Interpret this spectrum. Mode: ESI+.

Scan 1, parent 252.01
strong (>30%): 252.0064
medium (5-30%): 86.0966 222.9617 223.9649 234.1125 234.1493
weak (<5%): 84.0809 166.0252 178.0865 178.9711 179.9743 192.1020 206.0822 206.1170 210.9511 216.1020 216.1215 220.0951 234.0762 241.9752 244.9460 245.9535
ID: Unassigned. RT 180 s.

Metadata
Study organism: Pseudonitzschia
MS platform: Q-Exactive
Preparation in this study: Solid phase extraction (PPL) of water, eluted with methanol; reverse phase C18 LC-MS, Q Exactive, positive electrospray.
This injection: material: coastal seawater dissolved organic matter; setting: coastal seawater site; extract: unfiltered
Dataset: Pseudonitzschia Metabolomes
Tags: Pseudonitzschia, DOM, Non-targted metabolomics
